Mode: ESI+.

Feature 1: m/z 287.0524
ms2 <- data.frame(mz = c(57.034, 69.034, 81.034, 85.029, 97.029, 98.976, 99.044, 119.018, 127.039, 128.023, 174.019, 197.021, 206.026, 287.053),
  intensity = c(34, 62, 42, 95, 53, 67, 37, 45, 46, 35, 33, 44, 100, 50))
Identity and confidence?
By mass alone: 127.039 C6H7O3+, 99.044 C5H7O2+, 97.029 C5H5O2+, 85.029 C4H5O2+, 81.034 C5H5O+, 69.034 C4H5O+, 57.034 C3H5O+. No confident formula. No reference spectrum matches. It comes off at 1.5 min. Collision energy 40.

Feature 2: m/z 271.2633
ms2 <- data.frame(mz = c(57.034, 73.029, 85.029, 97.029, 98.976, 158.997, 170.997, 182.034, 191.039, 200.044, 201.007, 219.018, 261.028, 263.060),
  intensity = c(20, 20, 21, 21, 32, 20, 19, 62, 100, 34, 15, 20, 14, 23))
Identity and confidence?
Best ion formula, uncertain: C17H35O2+. The call may need more than this one scan. Much of the strong signal is not assigned to this ion. The spectrum may be mixed. It comes off at 1.6 min. Collision energy 40.

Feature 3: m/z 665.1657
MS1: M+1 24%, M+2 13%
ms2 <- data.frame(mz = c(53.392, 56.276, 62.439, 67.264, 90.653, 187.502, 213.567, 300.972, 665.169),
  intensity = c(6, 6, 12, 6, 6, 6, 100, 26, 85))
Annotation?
Best ion formula, uncertain: C25H38KO18+. Another ion of the same compound would help confirm this. Much of the strong signal is not assigned to this ion. It comes off at 1.6 min. Collision energy 40.

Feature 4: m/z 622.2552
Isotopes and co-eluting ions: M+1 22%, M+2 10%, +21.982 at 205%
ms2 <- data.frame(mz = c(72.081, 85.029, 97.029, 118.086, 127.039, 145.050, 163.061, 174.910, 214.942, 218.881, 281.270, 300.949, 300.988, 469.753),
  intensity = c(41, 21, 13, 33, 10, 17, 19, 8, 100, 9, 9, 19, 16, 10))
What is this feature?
By mass alone: 127.039 C6H7O3+, 118.086 C5H12NO2+, 85.029 C4H5O2+, 72.081 C4H10N+. No confident formula. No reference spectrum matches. It comes off at 1.6 min. Collision energy 40.

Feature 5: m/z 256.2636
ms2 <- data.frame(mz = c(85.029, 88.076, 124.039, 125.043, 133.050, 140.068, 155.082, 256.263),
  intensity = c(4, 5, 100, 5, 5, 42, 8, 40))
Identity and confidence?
Best ion formula, uncertain: C16H34NO+. The call may need more than this one scan. Much of the strong signal is not assigned to this ion. The spectrum may be mixed. It comes off at 1.6 min. Collision energy 40.

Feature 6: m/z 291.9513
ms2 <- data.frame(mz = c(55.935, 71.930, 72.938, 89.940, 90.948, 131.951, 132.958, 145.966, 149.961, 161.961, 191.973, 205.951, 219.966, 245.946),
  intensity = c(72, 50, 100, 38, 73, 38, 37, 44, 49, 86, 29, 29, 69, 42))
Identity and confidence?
Likely inorganic or metal-containing ion. It comes off at 1.6 min. Collision energy 40.

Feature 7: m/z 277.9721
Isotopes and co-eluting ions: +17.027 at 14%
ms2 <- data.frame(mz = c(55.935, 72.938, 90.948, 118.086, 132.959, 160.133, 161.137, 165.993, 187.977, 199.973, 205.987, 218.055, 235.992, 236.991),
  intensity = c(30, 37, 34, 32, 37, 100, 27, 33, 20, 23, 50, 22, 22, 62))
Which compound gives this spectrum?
Likely inorganic or metal-containing ion. It comes off at 1.6 min. Collision energy 40.

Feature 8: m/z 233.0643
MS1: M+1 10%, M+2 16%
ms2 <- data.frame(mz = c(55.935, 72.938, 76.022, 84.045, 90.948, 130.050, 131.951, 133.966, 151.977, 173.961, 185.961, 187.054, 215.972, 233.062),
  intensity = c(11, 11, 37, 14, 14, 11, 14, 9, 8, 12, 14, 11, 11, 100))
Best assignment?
By mass alone: 130.050 C5H8NO3+, 84.045 C4H6NO+. Often a marker: 84.045 (glutamate or glutamine fragment); isomers are possible. No confident formula. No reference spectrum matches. It comes off at 1.6 min. Collision energy 40.

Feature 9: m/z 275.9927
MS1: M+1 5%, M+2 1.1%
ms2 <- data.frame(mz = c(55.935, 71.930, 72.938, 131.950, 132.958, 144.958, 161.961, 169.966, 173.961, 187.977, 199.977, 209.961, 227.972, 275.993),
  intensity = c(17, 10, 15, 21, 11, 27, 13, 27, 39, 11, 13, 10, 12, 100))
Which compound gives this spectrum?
Likely inorganic or metal-containing ion. It comes off at 1.6 min. Collision energy 40.

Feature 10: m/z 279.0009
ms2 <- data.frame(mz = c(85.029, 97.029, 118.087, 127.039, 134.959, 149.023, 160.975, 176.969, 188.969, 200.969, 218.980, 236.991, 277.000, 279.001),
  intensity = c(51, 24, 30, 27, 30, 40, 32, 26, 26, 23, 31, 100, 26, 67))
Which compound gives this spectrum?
Likely metal adduct ion. The spectrum may be mixed. It comes off at 1.5 min. Collision energy 40.

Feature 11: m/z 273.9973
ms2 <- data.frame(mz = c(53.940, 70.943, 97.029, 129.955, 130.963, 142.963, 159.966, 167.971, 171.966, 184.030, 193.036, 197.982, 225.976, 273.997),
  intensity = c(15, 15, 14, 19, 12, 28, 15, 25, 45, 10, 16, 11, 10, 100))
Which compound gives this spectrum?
Likely inorganic or metal-containing ion. It comes off at 1.5 min. Collision energy 40.

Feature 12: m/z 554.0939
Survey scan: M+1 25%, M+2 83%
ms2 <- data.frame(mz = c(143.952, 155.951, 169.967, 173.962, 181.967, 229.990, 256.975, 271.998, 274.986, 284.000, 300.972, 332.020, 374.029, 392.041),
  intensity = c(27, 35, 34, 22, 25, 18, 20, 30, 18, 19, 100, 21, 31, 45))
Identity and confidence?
Likely inorganic or metal-containing ion. It comes off at 1.6 min. Collision energy 40.

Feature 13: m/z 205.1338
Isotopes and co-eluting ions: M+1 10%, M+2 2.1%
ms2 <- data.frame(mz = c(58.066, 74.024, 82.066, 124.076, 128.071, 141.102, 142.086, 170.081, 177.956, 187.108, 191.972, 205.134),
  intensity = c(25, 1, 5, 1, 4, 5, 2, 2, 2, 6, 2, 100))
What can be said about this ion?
Ion C12H17N2O+, likely [M+H]+ of C12H16N2O; structure open. It comes off at 1.5 min. Collision energy 40.
Ranked candidates for C12H16N2O [M+H]+: N-Methylcytisine, CN1CC2CC(C1)c1cccc(=O)n1C2 (0.28); not listed (0.72)
Peak formulas, by exact mass: 205.134 = C12H17N2O+ (precursor); 141.102 = C7H13N2O+ loss of C5H4; 124.076 = C7H10NO+ loss of C5H7N; 82.066 = C5H8N+; 58.066 = C3H8N+

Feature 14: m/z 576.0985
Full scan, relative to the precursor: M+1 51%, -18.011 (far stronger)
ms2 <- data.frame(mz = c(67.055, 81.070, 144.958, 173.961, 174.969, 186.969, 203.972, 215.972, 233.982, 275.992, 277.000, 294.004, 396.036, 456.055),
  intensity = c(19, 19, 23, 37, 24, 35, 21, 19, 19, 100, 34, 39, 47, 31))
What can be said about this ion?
Neutral losses: C6H12O6 to 396.036. By mass alone: 81.070 C6H9+, 67.055 C5H7+. No confident formula. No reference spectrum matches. It comes off at 1.5 min. Collision energy 40.

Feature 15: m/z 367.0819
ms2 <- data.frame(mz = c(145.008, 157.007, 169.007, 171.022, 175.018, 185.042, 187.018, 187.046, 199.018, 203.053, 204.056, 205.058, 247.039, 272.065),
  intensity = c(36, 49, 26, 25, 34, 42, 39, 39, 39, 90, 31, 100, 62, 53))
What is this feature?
Neutral losses: C6H12O6 to 187.018. No confident formula. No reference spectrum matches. The spectrum may be mixed. It comes off at 1.5 min. Collision energy 40.

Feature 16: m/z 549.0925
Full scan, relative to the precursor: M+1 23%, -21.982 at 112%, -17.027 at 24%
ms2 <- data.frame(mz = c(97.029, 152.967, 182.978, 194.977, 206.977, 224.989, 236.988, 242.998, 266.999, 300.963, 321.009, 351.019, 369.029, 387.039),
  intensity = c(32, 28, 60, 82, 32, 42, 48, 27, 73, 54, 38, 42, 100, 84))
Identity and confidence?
Neutral losses: C6H10O5 to 387.039, C6H12O6 to 369.029, C12H20O10 to 224.989. By mass alone: 97.029 C5H5O2+. Tentative formulas, best first: C16H22N4NaO16+ (score 0.30, explains 100%). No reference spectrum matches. It comes off at 1.6 min. Collision energy 40.

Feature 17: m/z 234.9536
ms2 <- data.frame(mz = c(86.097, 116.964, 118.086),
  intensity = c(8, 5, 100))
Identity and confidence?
Likely inorganic or metal-containing ion. This scan alone may not settle the call. The spectrum may be mixed. It comes off at 1.6 min. Collision energy 40.

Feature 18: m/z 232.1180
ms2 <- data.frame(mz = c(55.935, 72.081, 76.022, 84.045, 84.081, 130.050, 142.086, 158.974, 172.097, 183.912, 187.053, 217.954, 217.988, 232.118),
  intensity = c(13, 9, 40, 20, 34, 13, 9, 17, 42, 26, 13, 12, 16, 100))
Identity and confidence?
Best ion formula, uncertain: C10H18NO5+. This scan alone may not settle the call. It comes off at 1.6 min. Collision energy 40.

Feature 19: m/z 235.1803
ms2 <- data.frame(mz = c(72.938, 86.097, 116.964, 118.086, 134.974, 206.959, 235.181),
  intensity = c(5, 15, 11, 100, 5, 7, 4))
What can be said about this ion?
Best ion formula, uncertain: C14H23N2O+. This scan alone may not settle the call. Much of the strong signal is not assigned to this ion. The spectrum may be mixed. It comes off at 1.6 min. Collision energy 40.

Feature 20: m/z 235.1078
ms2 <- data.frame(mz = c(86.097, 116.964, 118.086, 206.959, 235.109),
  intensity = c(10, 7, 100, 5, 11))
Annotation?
By mass alone: 86.097 C5H12N+. No confident formula. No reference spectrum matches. The spectrum may be mixed. It comes off at 1.6 min. Collision energy 40.

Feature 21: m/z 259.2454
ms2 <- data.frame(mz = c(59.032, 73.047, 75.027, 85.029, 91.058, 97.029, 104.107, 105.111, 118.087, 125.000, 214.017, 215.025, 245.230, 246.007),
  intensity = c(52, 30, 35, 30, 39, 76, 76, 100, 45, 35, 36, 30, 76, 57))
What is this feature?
No confident formula. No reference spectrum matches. The spectrum may be mixed. It comes off at 1.6 min. Collision energy 40.

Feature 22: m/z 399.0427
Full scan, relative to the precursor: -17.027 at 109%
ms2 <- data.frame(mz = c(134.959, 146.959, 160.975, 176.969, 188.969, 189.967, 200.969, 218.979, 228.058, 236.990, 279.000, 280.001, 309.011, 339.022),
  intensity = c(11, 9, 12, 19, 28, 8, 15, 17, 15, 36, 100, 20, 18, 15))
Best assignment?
Neutral losses: C2H4O2 to 339.022, C6H10O5 to 236.990, C6H12O6 to 218.979. No confident formula. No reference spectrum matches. It comes off at 1.6 min. Collision energy 40.

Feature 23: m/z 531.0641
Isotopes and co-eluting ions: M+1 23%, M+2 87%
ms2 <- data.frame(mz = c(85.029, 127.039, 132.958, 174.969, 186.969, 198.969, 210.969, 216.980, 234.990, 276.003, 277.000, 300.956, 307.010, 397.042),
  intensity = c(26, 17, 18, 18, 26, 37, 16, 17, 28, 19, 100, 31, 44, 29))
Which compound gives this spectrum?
By mass alone: 85.029 C4H5O2+. No confident formula. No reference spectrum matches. It comes off at 1.6 min. Collision energy 40.

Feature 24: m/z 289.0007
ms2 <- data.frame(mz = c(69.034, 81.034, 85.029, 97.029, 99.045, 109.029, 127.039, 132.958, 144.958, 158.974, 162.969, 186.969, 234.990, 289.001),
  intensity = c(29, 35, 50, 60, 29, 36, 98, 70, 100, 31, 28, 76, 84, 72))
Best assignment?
By mass alone: 109.029 C6H5O2+, 99.045 C5H7O2+, 97.029 C5H5O2+, 85.029 C4H5O2+, 81.034 C5H5O+, 69.034 C4H5O+. No confident formula. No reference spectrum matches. The spectrum may be mixed. It comes off at 1.6 min. Collision energy 40.

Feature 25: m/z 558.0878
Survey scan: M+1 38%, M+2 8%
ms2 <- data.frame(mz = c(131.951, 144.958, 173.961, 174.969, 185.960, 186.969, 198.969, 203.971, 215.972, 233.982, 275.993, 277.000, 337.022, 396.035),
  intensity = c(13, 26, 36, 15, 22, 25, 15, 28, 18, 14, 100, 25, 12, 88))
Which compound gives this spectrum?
Likely inorganic or metal-containing ion. It comes off at 1.6 min. Collision energy 40.

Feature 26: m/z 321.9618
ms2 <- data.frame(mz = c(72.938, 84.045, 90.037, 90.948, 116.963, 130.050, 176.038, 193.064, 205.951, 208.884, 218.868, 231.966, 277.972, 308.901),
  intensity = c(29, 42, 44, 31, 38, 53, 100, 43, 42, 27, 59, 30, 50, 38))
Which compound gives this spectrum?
Likely inorganic or metal-containing ion. The spectrum may be mixed. It comes off at 1.6 min. Collision energy 40.

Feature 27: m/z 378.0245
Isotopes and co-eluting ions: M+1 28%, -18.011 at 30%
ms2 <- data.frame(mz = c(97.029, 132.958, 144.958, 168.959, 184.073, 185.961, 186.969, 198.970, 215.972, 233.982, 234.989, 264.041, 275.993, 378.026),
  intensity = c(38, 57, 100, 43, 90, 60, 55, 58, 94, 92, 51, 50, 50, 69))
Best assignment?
Likely inorganic or metal-containing ion. It comes off at 1.5 min. Collision energy 40.

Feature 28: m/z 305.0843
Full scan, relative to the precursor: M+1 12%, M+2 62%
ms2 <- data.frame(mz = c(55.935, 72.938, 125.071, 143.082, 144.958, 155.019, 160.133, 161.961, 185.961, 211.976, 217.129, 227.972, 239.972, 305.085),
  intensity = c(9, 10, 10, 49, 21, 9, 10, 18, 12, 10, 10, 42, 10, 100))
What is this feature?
By mass alone: 143.082 C6H11N2O2+, 125.071 C6H9N2O+. No confident formula. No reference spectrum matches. It comes off at 1.6 min. Collision energy 40.

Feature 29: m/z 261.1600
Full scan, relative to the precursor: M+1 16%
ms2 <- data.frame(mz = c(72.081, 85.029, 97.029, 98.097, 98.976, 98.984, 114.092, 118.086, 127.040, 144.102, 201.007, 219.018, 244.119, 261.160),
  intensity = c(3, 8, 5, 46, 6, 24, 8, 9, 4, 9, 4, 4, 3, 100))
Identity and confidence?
By mass alone: 114.092 C6H12NO+, 98.097 C6H12N+, 97.029 C5H5O2+, 85.029 C4H5O2+, 72.081 C4H10N+. No confident formula. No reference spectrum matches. It comes off at 1.6 min. Collision energy 40.

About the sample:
Source: Triticum aestivum
Instrument: Thermo Q Exactive HF-X Orbitrap
Material: grain
Method: positive polarity, C18
Strain: Zhengmai 7698
Extract: 80% methanol
This injection: chromatography: Reversed phase; Thermo Hypersil GOLD C18 (100 x 2.1mm, 1.9um); cultivar: ZM7698
Data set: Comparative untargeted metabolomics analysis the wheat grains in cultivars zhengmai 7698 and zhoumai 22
